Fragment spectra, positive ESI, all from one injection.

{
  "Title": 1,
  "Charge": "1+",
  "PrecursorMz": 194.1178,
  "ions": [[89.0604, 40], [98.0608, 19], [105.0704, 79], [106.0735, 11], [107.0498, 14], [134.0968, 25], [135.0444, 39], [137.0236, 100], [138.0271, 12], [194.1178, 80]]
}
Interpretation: Ion C11H16NO2+, likely [M+H]+ of C11H15NO2; structure open. Estimated probability 0.76. RT = 4.8 min.
Assigned peaks: 98.0608: C5H8NO+ (loss of C6H8O) | 105.0704: C8H9+ (loss of C3H7NO2) | 107.0498: C7H7O+ (loss of C4H9NO) | 134.0968: C9H12N+ (loss of C2H4O2) | 135.0444: C8H7O2+ (loss of C3H9N) | 194.1178: precursor

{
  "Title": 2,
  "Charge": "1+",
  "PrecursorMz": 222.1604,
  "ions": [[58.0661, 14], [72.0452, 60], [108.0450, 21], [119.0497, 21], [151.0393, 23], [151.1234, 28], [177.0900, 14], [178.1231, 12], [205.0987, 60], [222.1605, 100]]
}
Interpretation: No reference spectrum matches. Formula: undetermined. Low-mass fragments fit 151.1234 C9H15N2+, 108.0450 C6H6NO+. RT = 4.8 min

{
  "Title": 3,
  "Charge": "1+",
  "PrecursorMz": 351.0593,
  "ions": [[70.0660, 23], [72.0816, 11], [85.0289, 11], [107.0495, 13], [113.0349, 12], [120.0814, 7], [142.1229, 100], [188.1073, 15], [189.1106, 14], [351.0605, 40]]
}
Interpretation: Ion formula C13H16KN2O7+; adduct and structure open. Another ion of the same compound would help confirm this. RT = 4.9 min

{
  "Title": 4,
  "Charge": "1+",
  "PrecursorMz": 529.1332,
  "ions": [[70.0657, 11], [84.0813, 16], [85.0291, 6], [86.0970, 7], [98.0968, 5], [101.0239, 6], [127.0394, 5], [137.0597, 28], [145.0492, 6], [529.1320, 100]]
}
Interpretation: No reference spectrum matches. Formula: undetermined. Low-mass fragments fit 127.0394 C6H7O3+, 101.0239 C4H5O3+, 98.0968 C6H12N+, 86.0970 C5H12N+, 85.0291 C4H5O2+, 84.0813 C5H10N+, 70.0657 C4H8N+. Often a marker: 86.0970 (leucine or isoleucine immonium), 84.0813 (lysine or pipecolate immonium), 70.0657 (proline immonium); isomers are possible. RT = 4.9 min

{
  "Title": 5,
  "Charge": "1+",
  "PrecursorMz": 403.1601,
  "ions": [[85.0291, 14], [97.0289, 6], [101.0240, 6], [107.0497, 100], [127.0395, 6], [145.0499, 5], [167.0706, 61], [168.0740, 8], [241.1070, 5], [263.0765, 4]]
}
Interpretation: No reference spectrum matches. Formula: undetermined. Low-mass fragments fit 127.0395 C6H7O3+, 107.0497 C7H7O+, 101.0240 C4H5O3+, 97.0289 C5H5O2+, 85.0291 C4H5O2+. RT = 4.9 min

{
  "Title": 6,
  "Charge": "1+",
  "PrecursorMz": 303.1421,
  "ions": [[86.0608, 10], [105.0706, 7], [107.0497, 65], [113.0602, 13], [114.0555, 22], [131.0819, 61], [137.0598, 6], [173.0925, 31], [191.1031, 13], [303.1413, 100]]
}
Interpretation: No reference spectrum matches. Formula: undetermined. Low-mass fragments fit 173.0925 C7H13N2O3+, 131.0819 C5H11N2O2+, 114.0555 C5H8NO2+, 113.0602 C6H9O2+, 107.0497 C7H7O+, 105.0706 C8H9+, 86.0608 C4H8NO+. RT = 4.9 min

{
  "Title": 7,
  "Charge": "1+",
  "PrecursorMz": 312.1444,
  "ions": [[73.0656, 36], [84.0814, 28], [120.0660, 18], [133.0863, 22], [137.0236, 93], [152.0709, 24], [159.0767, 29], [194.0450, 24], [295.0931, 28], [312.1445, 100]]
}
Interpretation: Ion C15H22NO6+, likely [M+H]+ of C15H21NO6; structure open. Estimated probability 0.78. RT = 4.9 min.
Assigned peaks: 73.0656: C4H9O+ | 84.0814: C5H10N+ | 120.0660: C4H10NO3+ | 133.0863: C6H13O3+ | 137.0236: C7H5O3+ | 152.0709: C8H10NO2+ | 194.0450: C9H8NO4+ | 312.1445: precursor

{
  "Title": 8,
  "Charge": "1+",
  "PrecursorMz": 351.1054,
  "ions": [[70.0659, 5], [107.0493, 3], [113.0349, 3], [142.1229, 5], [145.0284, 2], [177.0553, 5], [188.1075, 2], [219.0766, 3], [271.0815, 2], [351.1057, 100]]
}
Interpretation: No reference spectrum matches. Formula: undetermined. Low-mass fragments fit 142.1229 C8H16NO+, 113.0349 C4H5N2O2+, 107.0493 C7H7O+. RT = 4.9 min

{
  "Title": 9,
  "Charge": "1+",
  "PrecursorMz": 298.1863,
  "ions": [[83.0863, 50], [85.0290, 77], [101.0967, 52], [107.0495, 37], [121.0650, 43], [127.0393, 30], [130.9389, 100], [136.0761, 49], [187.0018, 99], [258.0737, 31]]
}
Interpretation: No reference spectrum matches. Formula: undetermined. Low-mass fragments fit 101.0967 C6H13O+, 85.0290 C4H5O2+, 83.0863 C6H11+. RT = 4.9 min

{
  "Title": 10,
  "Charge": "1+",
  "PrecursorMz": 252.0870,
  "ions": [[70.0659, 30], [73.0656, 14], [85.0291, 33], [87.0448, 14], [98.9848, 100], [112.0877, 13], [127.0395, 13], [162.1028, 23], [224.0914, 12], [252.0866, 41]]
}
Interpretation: Ion formula probably C12H14NO5+. Another ion of the same compound would help confirm this. Estimated probability 0.83. RT = 4.9 min.
Assigned peaks: 70.0659: C4H8N+ | 73.0656: C4H9O+ | 85.0291: C4H5O2+ | 87.0448: C4H7O2+ | 127.0395: C6H7O3+ | 252.0866: precursor

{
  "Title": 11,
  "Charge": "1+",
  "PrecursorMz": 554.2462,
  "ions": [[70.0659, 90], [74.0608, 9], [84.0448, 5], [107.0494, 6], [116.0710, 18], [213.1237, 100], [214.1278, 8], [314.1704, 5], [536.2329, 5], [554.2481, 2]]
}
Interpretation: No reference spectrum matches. Formula: undetermined. Low-mass fragments fit 116.0710 C5H10NO2+, 107.0494 C7H7O+, 74.0608 C3H8NO+, 70.0659 C4H8N+. Often a marker: 70.0659 (proline immonium); isomers are possible. RT = 4.9 min

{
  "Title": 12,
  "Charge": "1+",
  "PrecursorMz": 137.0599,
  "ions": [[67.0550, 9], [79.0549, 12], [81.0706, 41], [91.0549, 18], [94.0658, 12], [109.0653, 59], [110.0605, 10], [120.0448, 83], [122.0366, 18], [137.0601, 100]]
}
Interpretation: Ion formula C8H9O2+; adduct and structure open. Estimated probability 1.00. RT = 4.9 min.
Assigned peaks: 67.0550: C5H7+ (loss of C3H2O2) | 79.0549: C6H7+ (loss of C2H2O2) | 81.0706: C6H9+ (loss of C2O2) | 91.0549: C7H7+ (loss of CH2O2) | 109.0653: C7H9O+ (loss of CO) | 122.0366: C7H6O2+• | 137.0601: precursor

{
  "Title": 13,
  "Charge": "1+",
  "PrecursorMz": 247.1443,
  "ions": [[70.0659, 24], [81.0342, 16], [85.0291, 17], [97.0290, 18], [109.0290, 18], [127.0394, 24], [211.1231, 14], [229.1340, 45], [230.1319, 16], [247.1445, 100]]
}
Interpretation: Ion formula probably C14H19N2O2+. Estimated probability 0.83. RT = 5.0 min.
Assigned peaks: 70.0659: C4H8N+ | 81.0342: C5H5O+ | 85.0291: C4H5O2+ | 97.0290: C5H5O2+ | 109.0290: C6H5O2+ | 211.1231: C14H15N2+ (loss of 2 H2O) | 229.1340: C14H17N2O+ (loss of H2O) | 247.1445: precursor

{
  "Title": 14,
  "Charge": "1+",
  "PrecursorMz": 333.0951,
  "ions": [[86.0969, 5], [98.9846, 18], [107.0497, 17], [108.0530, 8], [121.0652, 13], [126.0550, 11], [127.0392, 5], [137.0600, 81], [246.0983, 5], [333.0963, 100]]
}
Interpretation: Ion C12H22KO8+, likely [M+K]+ of C12H22O8; structure open. Another ion of the same compound would help confirm this. Estimated probability 0.87. RT = 5.0 min.
Assigned peaks: 98.9846: C2H4KO2+ | 107.0497: C7H7O+ | 121.0652: C8H9O+ | 127.0392: C6H7O3+ | 137.0600: C8H9O2+ | 333.0963: precursor

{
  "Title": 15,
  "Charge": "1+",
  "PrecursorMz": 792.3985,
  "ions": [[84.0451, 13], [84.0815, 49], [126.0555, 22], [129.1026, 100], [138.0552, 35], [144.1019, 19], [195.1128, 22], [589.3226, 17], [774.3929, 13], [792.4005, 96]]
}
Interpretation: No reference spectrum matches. Formula: undetermined. Low-mass fragments fit 138.0552 C7H8NO2+, 129.1026 C6H13N2O+, 126.0555 C6H8NO2+, 84.0815 C5H10N+, 84.0451 C4H6NO+. Often a marker: 84.0815 (lysine or pipecolate immonium); isomers are possible. RT = 5.0 min

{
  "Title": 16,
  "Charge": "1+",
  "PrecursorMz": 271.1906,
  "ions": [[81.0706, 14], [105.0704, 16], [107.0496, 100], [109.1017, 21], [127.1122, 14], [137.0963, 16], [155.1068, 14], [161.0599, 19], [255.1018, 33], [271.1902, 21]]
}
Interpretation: Ion C15H27O4+, likely [M+H]+ of C15H26O4; structure open. Estimated probability 0.84. RT = 5.0 min.
Assigned peaks: 81.0706: C6H9+ | 105.0704: C8H9+ | 107.0496: C7H7O+ | 109.1017: C8H13+ | 127.1122: C8H15O+ | 137.0963: C9H13O+ | 155.1068: C9H15O2+ | 271.1902: precursor

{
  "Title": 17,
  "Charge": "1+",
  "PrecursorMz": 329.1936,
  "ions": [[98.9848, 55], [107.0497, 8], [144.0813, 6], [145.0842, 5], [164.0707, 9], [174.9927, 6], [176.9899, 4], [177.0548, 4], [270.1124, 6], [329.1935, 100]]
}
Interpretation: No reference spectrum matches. Formula: undetermined. Low-mass fragments fit 144.0813 C10H10N+, 107.0497 C7H7O+. RT = 5.0 min

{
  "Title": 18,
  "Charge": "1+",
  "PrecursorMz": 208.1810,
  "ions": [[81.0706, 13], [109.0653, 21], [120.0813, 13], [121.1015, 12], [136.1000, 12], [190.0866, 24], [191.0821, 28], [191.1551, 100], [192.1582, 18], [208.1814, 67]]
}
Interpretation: Ion formula probably C12H22N3+. Estimated probability 0.63. RT = 5.0 min.
Assigned peaks: 81.0706: C6H9+ | 120.0813: C8H10N+ (loss of C4H12N2) | 121.1015: C9H13+ (loss of C3H9N3) | 136.1000: C8H12N2+• | 191.1551: C12H19N2+ (loss of NH3) | 208.1814: precursor

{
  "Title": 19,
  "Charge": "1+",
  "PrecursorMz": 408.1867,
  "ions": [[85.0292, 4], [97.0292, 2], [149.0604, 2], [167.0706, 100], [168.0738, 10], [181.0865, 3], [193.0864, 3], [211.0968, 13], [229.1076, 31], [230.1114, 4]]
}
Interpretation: Tentatively COc1cc(CC(O)CO)cc(OC)c1OC1OC(CO)C(O)C(O)C1O or a related isomer (C17H26O10, [M+NH4]+). Estimated probability 0.52. RT = 5.0 min.
Assigned peaks: 85.0292: C4H5O2+ | 167.0706: C9H11O3+ | 211.0968: C11H15O4+ | 229.1076: C11H17O5+
Possible structures for C17H26O10 [M+NH4]+ (probability): 0.33 COc1cc(CC(O)CO)cc(OC)c1OC1OC(CO)C(O)C(O)C1O | 0.10 Todatriol glucoside, COc1cc(CC(O)COC2OC(CO)C(O)C(O)C2O)cc(O)c1OC | 0.06 COc1cc(CC(O)COC2OC(CO)C(O)C(O)C2O)cc(OC)c1O | 0.51 none of these

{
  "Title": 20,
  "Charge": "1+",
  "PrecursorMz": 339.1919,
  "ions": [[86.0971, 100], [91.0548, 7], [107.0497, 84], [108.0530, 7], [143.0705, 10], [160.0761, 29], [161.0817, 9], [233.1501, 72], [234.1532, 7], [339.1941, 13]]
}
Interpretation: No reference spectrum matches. Tentative formulas, best first: C17H27N2O5+ (77% of fragment height). The first would be C17H26N2O5 as [M+H]+. Under C17H27N2O5+: peaks explained: 233.1501 C10H21N2O4+, 160.0761 C10H10NO+, 143.0705 C7H11O3+, 107.0497 C7H7O+, 91.0548 C7H7+, 86.0971 C5H12N+. RT = 5.0 min

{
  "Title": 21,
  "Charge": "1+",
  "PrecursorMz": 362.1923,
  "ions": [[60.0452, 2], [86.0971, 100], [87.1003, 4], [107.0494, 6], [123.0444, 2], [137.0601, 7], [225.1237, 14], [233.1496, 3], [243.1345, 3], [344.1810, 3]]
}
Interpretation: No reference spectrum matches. Tentative formulas, best first: C15H28N3O7+ (81% of fragment height). The first would be C15H27N3O7 as [M+H]+. Under C15H28N3O7+: fragment formulas: 225.1237 C11H17N2O3+, 137.0601 C8H9O2+, 107.0494 C7H7O+, 86.0971 C5H12N+. RT = 5.0 min

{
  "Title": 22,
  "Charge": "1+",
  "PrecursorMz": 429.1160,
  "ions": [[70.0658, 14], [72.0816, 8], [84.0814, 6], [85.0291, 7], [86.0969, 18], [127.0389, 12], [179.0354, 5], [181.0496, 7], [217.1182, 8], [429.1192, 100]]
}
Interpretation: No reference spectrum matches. Formula: undetermined. Low-mass fragments fit 86.0969 C5H12N+, 85.0291 C4H5O2+, 84.0814 C5H10N+, 70.0658 C4H8N+. Often a marker: 86.0969 (leucine or isoleucine immonium), 84.0814 (lysine or pipecolate immonium), 70.0658 (proline immonium); isomers are possible. RT = 5.0 min

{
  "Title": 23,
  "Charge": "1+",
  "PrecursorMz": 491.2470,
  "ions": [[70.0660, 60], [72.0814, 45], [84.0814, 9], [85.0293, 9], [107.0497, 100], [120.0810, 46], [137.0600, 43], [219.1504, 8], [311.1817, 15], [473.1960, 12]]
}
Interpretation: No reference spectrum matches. Formula: undetermined. Low-mass fragments fit 120.0810 C8H10N+, 107.0497 C7H7O+, 84.0814 C5H10N+, 72.0814 C4H10N+. Often a marker: 120.0810 (phenylalanine immonium); isomers are possible. RT = 5.0 min

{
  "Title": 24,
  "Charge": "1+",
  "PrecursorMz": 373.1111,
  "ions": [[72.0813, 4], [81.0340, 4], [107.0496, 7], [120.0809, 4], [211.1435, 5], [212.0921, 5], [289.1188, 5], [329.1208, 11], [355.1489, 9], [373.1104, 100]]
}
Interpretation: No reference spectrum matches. Formula: undetermined. Low-mass fragments fit 120.0809 C8H10N+, 107.0496 C7H7O+, 81.0340 C5H5O+, 72.0813 C4H10N+. Often a marker: 120.0809 (phenylalanine immonium); isomers are possible. RT = 5.0 min

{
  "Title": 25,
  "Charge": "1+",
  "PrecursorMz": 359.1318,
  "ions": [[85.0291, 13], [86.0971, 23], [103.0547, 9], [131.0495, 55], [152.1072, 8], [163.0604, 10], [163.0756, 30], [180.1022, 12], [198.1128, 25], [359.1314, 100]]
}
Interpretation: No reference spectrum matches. Formula: undetermined. Low-mass fragments fit 152.1072 C9H14NO+, 103.0547 C8H7+, 86.0971 C5H12N+, 85.0291 C4H5O2+. Often a marker: 86.0971 (leucine or isoleucine immonium); isomers are possible. RT = 5.0 min

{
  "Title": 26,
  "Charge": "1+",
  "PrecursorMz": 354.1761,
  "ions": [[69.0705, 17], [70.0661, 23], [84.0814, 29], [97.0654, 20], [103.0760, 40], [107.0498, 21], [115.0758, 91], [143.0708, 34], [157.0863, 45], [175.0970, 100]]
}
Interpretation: Ion formula probably C14H28NO9+. Estimated probability 0.63. RT = 5.0 min.
Assigned peaks: 69.0705: C5H9+ | 97.0654: C6H9O+ | 103.0760: C5H11O2+ | 107.0498: C7H7O+ | 115.0758: C6H11O2+ | 143.0708: C7H11O3+ | 157.0863: C8H13O3+ | 175.0970: C8H15O4+

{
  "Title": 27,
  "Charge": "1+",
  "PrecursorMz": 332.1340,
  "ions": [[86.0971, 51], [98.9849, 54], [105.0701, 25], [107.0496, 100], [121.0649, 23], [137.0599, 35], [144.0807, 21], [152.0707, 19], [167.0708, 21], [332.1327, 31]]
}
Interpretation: Ion C14H22NO8+, likely [M+H]+ of C14H21NO8; structure open. Estimated probability 0.71. RT = 5.0 min.
Assigned peaks: 86.0971: C5H12N+ | 105.0701: C8H9+ | 107.0496: C7H7O+ | 121.0649: C8H9O+ | 137.0599: C8H9O2+ | 144.0807: C10H10N+ | 152.0707: C8H10NO2+ | 167.0708: C9H11O3+ | 332.1327: precursor

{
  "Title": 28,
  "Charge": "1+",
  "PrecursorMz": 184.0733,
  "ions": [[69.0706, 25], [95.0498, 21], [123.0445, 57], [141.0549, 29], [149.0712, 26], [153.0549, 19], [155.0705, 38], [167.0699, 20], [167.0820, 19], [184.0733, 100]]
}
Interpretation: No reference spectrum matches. Formula: undetermined. Low-mass fragments fit 155.0705 C8H11O3+, 153.0549 C8H9O3+, 141.0549 C7H9O3+, 123.0445 C7H7O2+, 95.0498 C6H7O+, 69.0706 C5H9+. RT = 5.0 min

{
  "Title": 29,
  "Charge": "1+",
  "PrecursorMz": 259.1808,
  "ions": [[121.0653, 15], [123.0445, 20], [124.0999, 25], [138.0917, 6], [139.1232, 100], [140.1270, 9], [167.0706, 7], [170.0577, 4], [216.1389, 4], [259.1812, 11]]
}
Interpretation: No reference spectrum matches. Tentative formulas, best first: C16H23N2O+ (67% of fragment height). The first would be C16H22N2O as [M+H]+. Under C16H23N2O+: assigned ions: 216.1389 C14H18NO+, 139.1232 C8H15N2+, 138.0917 C8H12NO+, 121.0653 C8H9O+. RT = 5.0 min

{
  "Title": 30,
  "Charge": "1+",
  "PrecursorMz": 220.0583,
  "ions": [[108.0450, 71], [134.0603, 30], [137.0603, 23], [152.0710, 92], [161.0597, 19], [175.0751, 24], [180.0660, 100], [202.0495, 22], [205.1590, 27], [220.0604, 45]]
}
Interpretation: Ion C11H10NO4+, likely [M+H]+ of C11H9NO4; structure open. Estimated probability 0.71. RT = 5.1 min.
Assigned peaks: 108.0450: C6H6NO+ | 134.0603: C8H8NO+ (loss of C3H2O3) | 137.0603: C8H9O2+ (loss of C3HNO2) | 161.0597: C10H9O2+ (loss of CHNO2) | 220.0604: precursor

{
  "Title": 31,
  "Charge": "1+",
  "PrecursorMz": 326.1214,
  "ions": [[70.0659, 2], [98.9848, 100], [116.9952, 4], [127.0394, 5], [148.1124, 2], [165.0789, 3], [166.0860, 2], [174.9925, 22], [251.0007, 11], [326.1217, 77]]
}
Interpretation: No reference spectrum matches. Tentative formulas, best first: C13H21NNaO7+ (61% of fragment height). RT = 5.1 min

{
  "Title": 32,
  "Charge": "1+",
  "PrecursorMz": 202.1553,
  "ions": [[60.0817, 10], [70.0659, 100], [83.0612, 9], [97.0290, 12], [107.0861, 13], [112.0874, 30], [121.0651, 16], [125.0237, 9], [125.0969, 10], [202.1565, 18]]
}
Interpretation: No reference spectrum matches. Formula: undetermined. Low-mass fragments fit 125.0969 C8H13O+, 112.0874 C5H10N3+, 107.0861 C8H11+, 83.0612 C4H7N2+. RT = 5.1 min

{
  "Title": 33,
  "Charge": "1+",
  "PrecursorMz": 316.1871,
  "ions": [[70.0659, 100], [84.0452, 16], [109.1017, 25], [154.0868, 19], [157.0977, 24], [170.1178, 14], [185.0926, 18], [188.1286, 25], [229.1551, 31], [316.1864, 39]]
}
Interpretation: Tentatively Ser-Pro-Ile, CCC(C)C(NC(=O)C1CCCN1C(=O)C(N)CO)C(=O)O or a related isomer (C14H25N3O5, [M+H]+). Estimated probability 0.50. RT = 5.1 min.
Assigned peaks: 70.0659: C4H8N+ | 84.0452: C4H6NO+ | 109.1017: C8H13+ | 154.0868: C8H12NO2+ | 157.0977: C7H13N2O2+ | 170.1178: C9H16NO2+ | 185.0926: C8H13N2O3+ | 188.1286: C9H18NO3+ | 229.1551: C11H21N2O3+ (loss of C3H5NO2) | 316.1864: precursor

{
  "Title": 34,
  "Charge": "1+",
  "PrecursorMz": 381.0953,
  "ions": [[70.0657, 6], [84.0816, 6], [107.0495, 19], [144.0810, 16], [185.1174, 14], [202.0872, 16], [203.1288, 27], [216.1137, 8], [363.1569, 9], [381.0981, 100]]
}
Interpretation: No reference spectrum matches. Formula: undetermined. Low-mass fragments fit 144.0810 C10H10N+, 107.0495 C7H7O+, 84.0816 C5H10N+, 70.0657 C4H8N+. Often a marker: 84.0816 (lysine or pipecolate immonium), 70.0657 (proline immonium); isomers are possible. RT = 5.1 min

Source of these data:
Organism or sample type: Cyrtopodium glutiniferum
Instrument: Q Exactive Plus
Preparation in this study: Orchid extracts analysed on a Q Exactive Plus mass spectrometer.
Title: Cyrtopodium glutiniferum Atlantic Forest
